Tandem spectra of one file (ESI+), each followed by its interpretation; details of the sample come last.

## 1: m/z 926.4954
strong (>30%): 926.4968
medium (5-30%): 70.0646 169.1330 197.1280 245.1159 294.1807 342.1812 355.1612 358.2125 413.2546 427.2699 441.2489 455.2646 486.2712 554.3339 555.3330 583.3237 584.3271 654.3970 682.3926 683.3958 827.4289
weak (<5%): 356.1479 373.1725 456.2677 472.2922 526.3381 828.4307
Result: Ion formula probably C45H68N9O12+. tR 4.8 min.
Ranked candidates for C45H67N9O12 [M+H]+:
  0.11 CCC(C)C(NC(=O)C(Cc1ccccc1)NC(=O)C1CCCN1C(=O)C1CCCN1C(=O)C(N)C(C)C)C(=O)NC(CCC(N)=O)C(=O)N1CCCC1C(=O)NC(CCC(=O)O)C(=O)O
  0.03 CC(C)CC(NC(=O)C(Cc1ccccc1)NC(=O)C1CCCN1C(=O)C1CCCN1C(=O)C(N)C(C)C)C(=O)NC(CCC(N)=O)C(=O)N1CCCC1C(=O)NC(CCC(=O)O)C(=O)O (in silico)
  0.86 none of these
Annotated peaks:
  926.4968 = precursor
  827.4289 = C40H59N8O11+ (C5H9NO lost)
  358.2125 = C20H28N3O3+
  342.1812 = C19H24N3O3+
  294.1807 = C15H24N3O3+
  245.1159 = C15H17O3+
  197.1280 = C10H17N2O2+
  169.1330 = C9H17N2O+
  70.0646 = C4H8N+

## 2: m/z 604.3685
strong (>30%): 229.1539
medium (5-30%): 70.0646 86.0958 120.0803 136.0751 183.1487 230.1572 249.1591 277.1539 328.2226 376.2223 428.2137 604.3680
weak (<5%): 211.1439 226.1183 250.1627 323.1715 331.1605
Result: Tentatively CCC(C)C(NC(=O)C(N)Cc1ccc(O)cc1)C(=O)NC(C(=O)N1CCCC1C(=O)NC(CC(C)C)C(=O)O)C(C)C or a related isomer (C31H49N5O7, [M+H]+). Class: Polypeptides. tR 5.1 min.
Ranked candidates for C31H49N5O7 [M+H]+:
  0.10 CCC(C)C(NC(=O)C(N)Cc1ccc(O)cc1)C(=O)NC(C(=O)N1CCCC1C(=O)NC(CC(C)C)C(=O)O)C(C)C
  0.90 none of these
Annotated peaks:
  604.3680 = precursor
  428.2137 = C18H30N5O7+
  376.2223 = C20H30N3O4+
  331.1605 = C13H23N4O6+
  328.2226 = C16H30N3O4+
  277.1539 = C15H21N2O3+
  249.1591 = C14H21N2O2+
  229.1539 = C11H21N2O3+
  211.1439 = C11H19N2O2+
  183.1487 = C10H19N2O+
  136.0751 = C8H10NO+
  120.0803 = C8H10N+
  86.0958 = C5H12N+
  70.0646 = C4H8N+

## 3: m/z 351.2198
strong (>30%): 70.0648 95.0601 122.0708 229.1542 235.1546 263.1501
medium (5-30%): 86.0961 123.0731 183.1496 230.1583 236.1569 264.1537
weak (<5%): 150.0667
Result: Low-mass fragments fit 95.0601 C5H7N2+, 86.0961 C5H12N+, 70.0648 C4H8N+. Commonly read as 86.0961 (leucine or isoleucine immonium), 70.0648 (proline immonium), though other structures fit. tR 5.1 min.

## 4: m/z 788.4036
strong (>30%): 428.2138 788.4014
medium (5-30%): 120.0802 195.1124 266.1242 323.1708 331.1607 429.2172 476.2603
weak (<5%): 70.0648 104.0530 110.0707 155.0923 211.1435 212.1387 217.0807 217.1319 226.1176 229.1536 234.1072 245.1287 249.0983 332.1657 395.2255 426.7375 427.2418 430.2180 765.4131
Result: Low-mass fragments fit 120.0802 C8H10N+, 110.0707 C5H8N3+, 70.0648 C4H8N+. tR 4.8 min.

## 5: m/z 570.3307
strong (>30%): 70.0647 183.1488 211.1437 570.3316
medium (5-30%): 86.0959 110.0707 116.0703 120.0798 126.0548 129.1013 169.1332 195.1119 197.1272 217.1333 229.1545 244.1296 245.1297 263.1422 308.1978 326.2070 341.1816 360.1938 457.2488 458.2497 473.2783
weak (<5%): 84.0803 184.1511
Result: Ion C27H48N5O6S+, likely [M+H]+ of C27H47N5O6S; structure open. Class: Polypeptides. tR 4.6 min.
Annotated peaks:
  570.3316 = precursor
  341.1816 = C15H25N4O5+
  326.2070 = C16H28N3O4+
  244.1296 = C10H18N3O4+
  229.1545 = C11H21N2O3+
  217.1333 = C13H17N2O+
  211.1437 = C11H19N2O2+
  197.1272 = C10H17N2O2+
  195.1119 = C10H15N2O2+
  183.1488 = C10H19N2O+
  169.1332 = C9H17N2O+
  129.1013 = C6H13N2O+
  126.0548 = C6H8NO2+
  120.0798 = C8H10N+
  116.0703 = C5H10NO2+
  110.0707 = C5H8N3+
  86.0959 = C5H12N+
  84.0803 = C5H10N+
  70.0647 = C4H8N+

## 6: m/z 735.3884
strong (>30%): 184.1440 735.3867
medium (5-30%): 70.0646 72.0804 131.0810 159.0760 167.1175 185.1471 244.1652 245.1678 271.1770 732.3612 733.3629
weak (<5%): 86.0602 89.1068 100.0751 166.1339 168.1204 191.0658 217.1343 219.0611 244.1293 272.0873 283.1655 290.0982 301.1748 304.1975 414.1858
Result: Low-mass fragments fit 159.0760 C6H11N2O3+, 131.0810 C5H11N2O2+, 89.1068 C4H13N2+, 72.0804 C4H10N+, 70.0646 C4H8N+. tR 4.2 min.

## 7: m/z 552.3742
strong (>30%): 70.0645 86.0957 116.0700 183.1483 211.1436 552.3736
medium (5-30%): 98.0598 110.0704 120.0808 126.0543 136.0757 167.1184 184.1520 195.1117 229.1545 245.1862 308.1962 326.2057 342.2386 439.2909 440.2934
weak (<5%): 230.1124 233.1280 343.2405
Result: Ion C28H50N5O6+, likely [M+H]+ of C28H49N5O6; structure open. tR 5.2 min.
Ranked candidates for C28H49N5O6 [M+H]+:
  0.22 CC(C)CC(N)C(=O)N1CCCC1C(=O)NC(CC(C)C)C(=O)N1CCCC1C(=O)NC(CC(C)C)C(=O)O
  0.14 CCC(C)C(N)C(=O)N1CCCC1C(=O)NC(C(=O)N1CCCC1C(=O)NC(C(=O)O)C(C)CC)C(C)CC (in silico)
  0.64 none of these
Annotated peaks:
  552.3736 = precursor
  439.2909 = C22H39N4O5+
  342.2386 = C17H32N3O4+
  326.2057 = C16H28N3O4+
  308.1962 = C16H26N3O3+
  245.1862 = C12H25N2O3+
  233.1280 = C13H17N2O2+
  230.1124 = C9H16N3O4+
  229.1545 = C11H21N2O3+
  211.1436 = C11H19N2O2+
  195.1117 = C10H15N2O2+
  183.1483 = C10H19N2O+
  167.1184 = C9H15N2O+
  136.0757 = C8H10NO+
  126.0543 = C6H8NO2+
  120.0808 = C8H10N+
  116.0700 = C5H10NO2+
  110.0704 = C5H8N3+
  98.0598 = C5H8NO+
  86.0957 = C5H12N+
  70.0645 = C4H8N+

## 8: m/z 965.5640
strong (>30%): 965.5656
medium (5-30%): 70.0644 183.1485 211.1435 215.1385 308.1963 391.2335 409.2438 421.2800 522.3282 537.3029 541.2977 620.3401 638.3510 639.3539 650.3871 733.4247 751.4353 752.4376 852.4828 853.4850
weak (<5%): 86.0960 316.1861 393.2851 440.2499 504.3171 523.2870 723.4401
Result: Tentatively CCC(C)C(N)C(=O)N1CCCC1C(=O)N1CCCC1C(=O)NC(CC(C)C)C(=O)NC(C(=O)NC(CCC(N)=O)C(=O)NC(C(=O)N1CCCC1C(=O)NC(C(=O)O)C(C)C)C(C)O)C(C)O or a related isomer (C45H76N10O13, [M+H]+). Class: Polypeptides. tR 4.5 min.
Ranked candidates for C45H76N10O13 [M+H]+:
  0.52 CCC(C)C(N)C(=O)N1CCCC1C(=O)N1CCCC1C(=O)NC(CC(C)C)C(=O)NC(C(=O)NC(CCC(N)=O)C(=O)NC(C(=O)N1CCCC1C(=O)NC(C(=O)O)C(C)C)C(C)O)C(C)O
  0.48 none of these
Annotated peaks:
  965.5656 = precursor
  308.1963 = C16H26N3O3+
  215.1385 = C10H19N2O3+
  211.1435 = C11H19N2O2+
  183.1485 = C10H19N2O+
  86.0960 = C5H12N+
  70.0644 = C4H8N+

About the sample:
Organism or sample type: Burkholderia
MS platform: impact
Time: 48 h
Extract: solid-phase extraction
Medium: LB
Title: Burkholderia trimethoprim LB
Tags: Burkholderia, Trimethoprim
